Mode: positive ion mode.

{"title": "F1", "precursor_mz": 393.1909, "data": [[97.0649, 289, "C6H9O+"], [159.1172, 264, "C12H15+"], [229.1230, 249, "C15H17O2+"], [269.1544, 265, "C18H21O2+"], [273.1495, 262, "C17H21O3+"], [283.1709, 325], [329.1732, 466], [347.1874, 309], [357.1698, 414, "C21H25O5+ (2 H2O lost)"], [358.1711, 394], [375.1767, 549], [375.2178, 260], [376.1848, 313], [393.1931, 999, "C21H29O7+ precursor"]]}
Likely formula C21H28O7 ([M+H]+, ion C21H29O7+). (p = 0.81). RT 7.9 min.

{"title": "F2", "precursor_mz": 389.1955, "charge_state": "1+", "data": [[97.0648, 59, "C6H9O+"], [109.0649, 63, "C7H9O+"], [119.0857, 59, "C9H11+"], [121.1011, 69, "C9H13+"], [171.1174, 82, "C13H15+"], [283.1701, 72, "C19H23O2+"], [297.1853, 71, "C20H25O2+ (C2H4O4 lost)"], [311.1655, 67], [325.1800, 106, "C21H25O3+ (CH2O2 + H2O lost)"], [329.1757, 70, "C20H25O4+ (C2H4O2 lost)"], [343.1907, 103, "C21H27O4+ (CH2O2 lost)"], [353.1753, 110, "C22H25O4+ (2 H2O lost)"], [371.1871, 212], [389.1946, 999, "C22H29O6+ precursor"]]}
Ion formula C22H29O6+; adduct and structure open. (p = 0.98). RT 7.9 min.

{"title": "F3", "precursor_mz": 387.1789, "charge_state": "1+", "data": [[88.0759, 35], [95.0857, 51, "C7H11+"], [97.0650, 51, "C6H9O+"], [119.0859, 41, "C9H11+"], [123.0416, 101, "C5H8NaO2+"], [123.0802, 46], [137.0581, 34, "C6H10NaO2+"], [295.1705, 45, "C20H23O2+ (H5NaO4 lost)"], [323.2005, 35], [341.1745, 57], [351.1573, 37], [369.1674, 102, "C20H26NaO5+ (H2O lost)"], [369.2072, 57], [387.1782, 999, "C20H28NaO6+ precursor"]]}
Likely formula C20H28O6 ([M+Na]+, ion C20H28NaO6+). This scan alone may not settle the call. (p = 0.85). RT 7.9 min.

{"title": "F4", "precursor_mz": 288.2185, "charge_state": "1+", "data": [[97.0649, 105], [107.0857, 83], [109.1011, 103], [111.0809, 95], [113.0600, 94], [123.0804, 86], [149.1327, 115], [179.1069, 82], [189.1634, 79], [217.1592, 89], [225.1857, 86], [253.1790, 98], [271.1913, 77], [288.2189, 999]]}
Losses from the precursor: NH3 to 271.1913. By mass alone: 113.0600 C6H9O2+, 111.0809 C7H11O+, 109.1011 C8H13+, 97.0649 C6H9O+. Formula: undetermined. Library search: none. RT 8.0 min.

{"title": "F5", "precursor_mz": 451.1643, "charge_state": "1+", "data": [[83.0494, 355, "C5H7O+"], [117.0101, 242], [147.0206, 118, "C5H8O3P+"], [165.0314, 496, "C5H10O4P+"], [175.0156, 596, "C6H8O4P+"], [231.0790, 112, "C10H16O4P+"], [275.0681, 229], [321.0280, 118], [331.1308, 999], [339.0393, 125, "C11H17O8P2+"], [377.0919, 464, "C15H23O7P2+ (C4H10O lost)"], [395.1024, 861, "C15H25O8P2+ (C4H8 lost)"], [433.1532, 121, "C19H31O7P2+ (H2O lost)"], [451.1660, 150, "C19H33O8P2+ precursor"]]}
Ion formula probably C19H33O8P2+. (p = 0.61). RT 8.0 min.

{"title": "F6", "precursor_mz": 385.1837, "charge_state": "1+", "data": [[97.0650, 272, "C6H9O+"], [107.0857, 147, "C8H11+"], [123.0417, 999, "C5H8NaO2+"], [123.0803, 169], [137.0574, 450, "C6H10NaO2+"], [193.0848, 160], [197.0785, 335, "C8H14NaO4+"], [237.1095, 529, "C11H18NaO4+"], [255.1199, 166, "C11H20NaO5+"], [311.1461, 242, "C14H24NaO6+ (C3H6O2 lost)"], [341.1733, 179], [344.1546, 153], [350.1672, 177], [367.1526, 169]]}
Ion formula probably C17H30NaO8+. (p = 0.65). RT 8.0 min.

{"title": "F7", "precursor_mz": 251.1256, "charge_state": "1+", "data": [[119.0857, 57, "C9H11+"], [121.1014, 77, "C9H13+"], [123.0804, 72], [145.1014, 55, "C11H13+"], [147.1168, 70, "C11H15+"], [149.0959, 80, "C10H13O+"], [191.1072, 85, "C12H15O2+ (H5NaO2 lost)"], [191.1430, 59], [193.0838, 519, "C9H14NaO3+ (C3H6O lost)"], [205.1227, 81], [205.1588, 66], [233.1166, 67], [233.1528, 95], [251.1257, 999, "C12H20NaO4+ precursor"]]}
Ion formula probably C12H20NaO4+. (p = 0.85). RT 8.0 min.

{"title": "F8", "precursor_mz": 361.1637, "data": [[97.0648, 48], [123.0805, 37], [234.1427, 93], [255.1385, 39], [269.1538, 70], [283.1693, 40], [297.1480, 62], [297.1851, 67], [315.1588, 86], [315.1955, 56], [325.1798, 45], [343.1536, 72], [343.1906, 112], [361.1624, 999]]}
Losses from the precursor: H2O to 343.1536, CH2O2 to 315.1588, CH2O2 + H2O to 297.1480. By mass alone: 97.0648 C6H9O+. Formula: undetermined. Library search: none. RT 8.0 min.

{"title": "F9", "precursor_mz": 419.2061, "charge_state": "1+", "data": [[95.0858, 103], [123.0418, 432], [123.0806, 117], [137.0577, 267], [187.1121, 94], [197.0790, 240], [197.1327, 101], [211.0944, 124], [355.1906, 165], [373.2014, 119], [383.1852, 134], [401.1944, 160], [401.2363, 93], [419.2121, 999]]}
Losses from the precursor: 2 H2O to 383.1852, CH2O2 to 373.2014, CH2O2 + H2O to 355.1906. By mass alone: 95.0858 C7H11+. Formula: undetermined. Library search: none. RT 8.0 min.

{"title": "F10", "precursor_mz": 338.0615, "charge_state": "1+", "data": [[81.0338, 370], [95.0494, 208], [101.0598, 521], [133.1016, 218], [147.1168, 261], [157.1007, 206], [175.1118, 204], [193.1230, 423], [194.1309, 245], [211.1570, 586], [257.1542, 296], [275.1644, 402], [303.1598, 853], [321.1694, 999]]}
By mass alone: 133.1016 C10H13+, 101.0598 C5H9O2+, 95.0494 C6H7O+, 81.0338 C5H5O+. Formula: undetermined. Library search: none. RT 8.0 min.

{"title": "F11", "precursor_mz": 435.2016, "charge_state": "1+", "data": [[107.0855, 122, "C8H11+"], [159.1170, 88, "C12H15+"], [171.1173, 84, "C13H15+"], [175.1118, 78, "C12H15O+"], [285.1489, 450, "C18H21O3+"], [303.1580, 72], [313.1438, 129, "C19H21O4+"], [331.1545, 424, "C19H23O5+"], [353.1758, 124, "C22H25O4+ (CH6O4 lost)"], [389.1958, 108, "C22H29O6+ (CH2O2 lost)"], [399.1780, 303], [400.1828, 95], [417.1892, 999], [435.2007, 582, "C23H31O8+ precursor"]]}
Likely formula C23H30O8 ([M+H]+, ion C23H31O8+). (p = 0.80). RT 8.0 min.

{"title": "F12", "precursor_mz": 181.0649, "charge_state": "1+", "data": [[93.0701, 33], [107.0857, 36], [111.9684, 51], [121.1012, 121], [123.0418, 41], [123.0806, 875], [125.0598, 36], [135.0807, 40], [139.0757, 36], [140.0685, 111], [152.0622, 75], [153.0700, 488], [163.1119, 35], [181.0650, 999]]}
Ion formula probably C13H9O+. RT 8.0 min.

{"title": "F13", "precursor_mz": 351.1797, "charge_state": "1+", "data": [[119.0859, 170, "C9H11+"], [123.0807, 175], [159.1171, 172, "C12H15+"], [235.0950, 189], [273.1501, 210], [287.1644, 335, "C18H23O3+ (CH2O2 + H2O lost)"], [293.1376, 470], [305.1746, 292, "C18H25O4+ (CH2O2 lost)"], [315.1595, 232, "C19H23O4+ (2 H2O lost)"], [316.1625, 205], [333.1697, 394, "C19H25O5+ (H2O lost)"], [333.2058, 178], [334.1735, 222], [351.1787, 999, "C19H27O6+ precursor"]]}
Likely formula C19H26O6 ([M+H]+, ion C19H27O6+). (p = 0.93). RT 8.1 min.

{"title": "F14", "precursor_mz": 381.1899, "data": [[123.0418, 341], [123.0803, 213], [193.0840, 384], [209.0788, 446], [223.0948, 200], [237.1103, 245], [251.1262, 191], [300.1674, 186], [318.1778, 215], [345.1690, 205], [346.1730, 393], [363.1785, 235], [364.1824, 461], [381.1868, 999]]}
Losses from the precursor: H2O to 363.1785, 2 H2O to 345.1690. Formula: undetermined. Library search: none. RT 8.1 min.

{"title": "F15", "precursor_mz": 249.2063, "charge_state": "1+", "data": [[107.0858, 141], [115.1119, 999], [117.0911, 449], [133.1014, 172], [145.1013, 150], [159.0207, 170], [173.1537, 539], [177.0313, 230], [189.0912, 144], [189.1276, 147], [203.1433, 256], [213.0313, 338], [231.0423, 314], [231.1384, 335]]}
Likely formula C13H28O4 ([M+H]+, ion C13H29O4+). RT 8.1 min.

{"title": "F16", "precursor_mz": 293.1740, "charge_state": "1+", "data": [[90.0315, 58], [91.0394, 433, "C3H7O3+"], [99.0806, 54, "C6H11O+"], [157.0736, 28], [158.0816, 215], [159.1171, 31, "C12H15+"], [181.0865, 33, "C10H13O3+"], [189.1274, 77, "C13H17O+"], [226.1330, 34], [229.1585, 29, "C16H21O+ (CH2O2 + H2O lost)"], [235.0943, 49], [247.1695, 47, "C16H23O2+ (CH2O2 lost)"], [275.1637, 85, "C17H23O3+ (H2O lost)"], [293.1733, 999, "C17H25O4+ precursor"]]}
Ion formula C17H25O4+; adduct and structure open. This scan alone may not settle the call. (p = 0.92). RT 8.1 min.

{"title": "F17", "precursor_mz": 395.2054, "charge_state": "1+", "data": [[121.1012, 63, "C9H13+"], [123.0804, 66], [133.1012, 69, "C10H13+"], [181.0838, 88], [237.1093, 108], [271.1685, 65], [299.1648, 61, "C19H23O3+ (C2H8O4 lost)"], [317.1756, 57, "C19H25O4+ (C2H6O3 lost)"], [331.1917, 71], [359.1834, 57], [360.1885, 73], [377.1969, 89, "C21H29O6+ (H2O lost)"], [378.1998, 122], [395.2087, 999, "C21H31O7+ precursor"]]}
Ion formula probably C21H31O7+. This scan alone may not settle the call. (p = 0.80). RT 8.1 min.

{"title": "F18", "precursor_mz": 271.1881, "charge_state": "1+", "data": [[97.0651, 61, "C6H9O+"], [99.0443, 57, "C5H7O2+"], [101.0600, 52, "C5H9O2+"], [107.0859, 43, "C8H11+"], [109.1015, 58, "C8H13+"], [111.0807, 59, "C7H11O+"], [113.0598, 67, "C6H9O2+"], [121.1016, 51, "C9H13+"], [123.0805, 75], [159.0214, 41], [165.0186, 110], [197.0792, 57], [215.1074, 45], [271.1893, 999, "C13H28NaO4+ precursor"]]}
Likely formula C13H28O4 ([M+Na]+, ion C13H28NaO4+). Class: Organooxygen compounds. Another ion of the same compound would help confirm this. (p = 0.79). RT 8.2 min.

{"title": "F19", "precursor_mz": 321.1698, "charge_state": "1+", "data": [[121.1014, 139, "C9H13+"], [133.1012, 194, "C10H13+"], [135.0805, 147, "C9H11O+"], [145.1015, 163, "C11H13+"], [159.1172, 177, "C12H15+"], [173.1329, 153, "C13H17+"], [215.1430, 174, "C15H19O+"], [257.1539, 306, "C17H21O2+ (CH2O2 + H2O lost)"], [261.1483, 168, "C16H21O3+ (C2H4O2 lost)"], [275.1645, 252, "C17H23O3+ (CH2O2 lost)"], [285.1491, 227, "C18H21O3+ (2 H2O lost)"], [303.1590, 464, "C18H23O4+ (H2O lost)"], [303.2427, 283], [321.1687, 999, "C18H25O5+ precursor"]]}
Likely formula C18H24O5 ([M+H]+, ion C18H25O5+). (p = 0.87). RT 8.2 min.

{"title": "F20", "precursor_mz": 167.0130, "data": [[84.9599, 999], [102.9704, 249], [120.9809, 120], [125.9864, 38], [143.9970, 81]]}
Reads as inorganic or metal-containing ion. (p = 0.80). RT 8.2 min.

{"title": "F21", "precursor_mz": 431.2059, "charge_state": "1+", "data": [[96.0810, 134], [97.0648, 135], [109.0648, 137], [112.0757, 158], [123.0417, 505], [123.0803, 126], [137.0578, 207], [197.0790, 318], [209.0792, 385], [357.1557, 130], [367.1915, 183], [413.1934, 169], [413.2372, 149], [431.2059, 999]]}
By mass alone: 112.0757 C6H10NO+, 109.0648 C7H9O+, 97.0648 C6H9O+, 96.0810 C6H10N+. Formula: undetermined. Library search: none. RT 8.2 min.

{"title": "F22", "precursor_mz": 343.1886, "charge_state": "1+", "data": [[83.0858, 336, "C6H11+"], [89.0598, 98, "C4H9O2+"], [95.0856, 56, "C7H11+"], [98.9843, 522, "H4O4P+"], [101.0962, 335, "C6H13O+"], [123.0419, 130], [125.0000, 187, "C2H6O4P+"], [143.0105, 526, "C2H8O5P+"], [199.0729, 177, "C6H16O5P+"], [243.0995, 684, "C8H20O6P+"], [297.1855, 68], [325.1431, 61], [325.1789, 70], [343.1889, 999, "C14H32O7P+ precursor"]]}
[M+H]+ of C14H31O7P; best candidate, uncertain: bis(2-butoxyethyl) 2-hydroxyethyl phosphate, CCCCOCCOP(=O)(OCCO)OCCOCCCC. Class: Organic phosphoric acids and derivatives. (p = 0.60). RT 8.2 min.
Ranked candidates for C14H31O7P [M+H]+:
  60% bis(2-butoxyethyl) 2-hydroxyethyl phosphate, CCCCOCCOP(=O)(OCCO)OCCOCCCC
  5% CCCCOCCOCCOP(=O)(O)OCCOCCCC (in silico)
  35% something else

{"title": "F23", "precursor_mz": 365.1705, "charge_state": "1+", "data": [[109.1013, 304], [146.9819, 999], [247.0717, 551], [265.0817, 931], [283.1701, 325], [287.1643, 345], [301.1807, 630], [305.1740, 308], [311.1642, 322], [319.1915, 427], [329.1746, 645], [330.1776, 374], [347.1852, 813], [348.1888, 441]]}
By mass alone: 109.1013 C8H13+. Formula: undetermined. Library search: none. RT 8.2 min.

{"title": "F24", "precursor_mz": 297.1214, "charge_state": "1+", "data": [[121.1012, 84, "C9H13+"], [123.0420, 85, "C5H8NaO2+"], [123.0803, 121], [209.0785, 161], [223.0946, 90], [232.9284, 117], [233.1542, 84], [250.9391, 83], [251.1428, 76], [262.1520, 91], [270.1105, 336, "C14H17NNaO3+ (HCN lost)"], [279.1600, 108], [280.1643, 177], [297.1210, 999, "C15H18N2NaO3+ precursor"]]}
Likely formula C15H18N2O3 ([M+Na]+, ion C15H18N2NaO3+). This scan alone may not settle the call. (p = 0.91). RT 8.3 min.

{"title": "F25", "precursor_mz": 389.1958, "charge_state": "1+", "data": [[105.0699, 79, "C8H9+"], [109.0649, 71, "C7H9O+"], [121.1010, 60, "C9H13+"], [123.0805, 81], [145.1015, 82, "C11H13+"], [159.0808, 67, "C11H11O+"], [283.1696, 80, "C19H23O2+"], [297.1852, 81, "C20H25O2+ (C2H4O4 lost)"], [325.1797, 118, "C21H25O3+ (CH2O2 + H2O lost)"], [329.1755, 65, "C20H25O4+ (C2H4O2 lost)"], [343.1927, 90], [353.1736, 79], [371.1835, 248], [389.1943, 999, "C22H29O6+ precursor"]]}
Likely formula C22H28O6 ([M+H]+, ion C22H29O6+). (p = 0.84). RT 8.3 min.
Ranked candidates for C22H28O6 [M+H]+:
  29% Quassin, COC1=CC(C)C2CC3OC(=O)CC4C(C)=C(OC)C(=O)C(C2(C)C1=O)C34C
  5% COC1=CC(C)C2CC3OC(=O)C=C4C(C)C5OCOC5C(C43C)C2(C)C1=O
  66% something else

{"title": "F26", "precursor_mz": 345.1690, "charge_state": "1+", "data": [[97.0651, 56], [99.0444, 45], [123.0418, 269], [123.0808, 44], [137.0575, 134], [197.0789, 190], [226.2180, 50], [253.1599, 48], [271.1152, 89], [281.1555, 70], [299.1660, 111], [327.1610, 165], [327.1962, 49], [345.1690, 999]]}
Ion formula probably C20H25O5+. This scan alone may not settle the call. RT 8.3 min.

{"title": "F27", "precursor_mz": 341.1578, "charge_state": "1+", "data": [[97.0649, 477, "C6H9O+"], [119.0856, 315, "C9H11+"], [121.1012, 289, "C9H13+"], [123.0415, 999, "C5H8NaO2+"], [123.0802, 386], [137.0578, 545, "C6H10NaO2+"], [181.0845, 309, "C8H14NaO3+"], [183.0628, 414, "C7H12NaO4+"], [193.0843, 559, "C9H14NaO3+"], [209.0783, 736, "C9H14NaO4+"], [211.0943, 291, "C9H16NaO4+"], [237.1098, 412, "C11H18NaO4+"], [306.1777, 361], [324.1894, 291]]}
Likely formula C15H26O7 ([M+Na]+, ion C15H26NaO7+). (p = 0.73). RT 8.3 min.

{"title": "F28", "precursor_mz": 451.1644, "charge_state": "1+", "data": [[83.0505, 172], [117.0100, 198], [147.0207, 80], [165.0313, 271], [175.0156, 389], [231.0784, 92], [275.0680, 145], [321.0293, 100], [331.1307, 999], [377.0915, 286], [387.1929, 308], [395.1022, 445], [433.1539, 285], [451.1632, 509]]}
Losses from the precursor: H2O to 433.1539, C4H8 to 395.1022. Candidate ion formulas, none certain: C19H33O8P2+ (score 0.83, explains 93%); C24H29NaO5P+ (score 0.12, explains 93%). The first would be C19H32O8P2 as [M+H]+. Under C19H33O8P2+: peaks explained: 433.1539 C19H31O7P2+, 395.1022 C15H25O8P2+, 377.0915 C15H23O7P2+, 321.0293 C11H15O7P2+, 231.0784 C10H16O4P+, 175.0156 C6H8O4P+, 165.0313 C5H10O4P+, 147.0207 C5H8O3P+. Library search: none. RT 8.3 min.

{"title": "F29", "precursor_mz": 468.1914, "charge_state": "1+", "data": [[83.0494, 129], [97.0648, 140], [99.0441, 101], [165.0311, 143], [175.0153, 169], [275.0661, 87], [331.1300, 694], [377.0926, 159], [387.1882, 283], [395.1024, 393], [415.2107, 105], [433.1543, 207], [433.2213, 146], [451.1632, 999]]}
Ion formula probably C19H36NO8P2+. RT 8.4 min.

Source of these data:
Source given for the study: environmental samples
Mass spectrometer: Q Exactive
Extract: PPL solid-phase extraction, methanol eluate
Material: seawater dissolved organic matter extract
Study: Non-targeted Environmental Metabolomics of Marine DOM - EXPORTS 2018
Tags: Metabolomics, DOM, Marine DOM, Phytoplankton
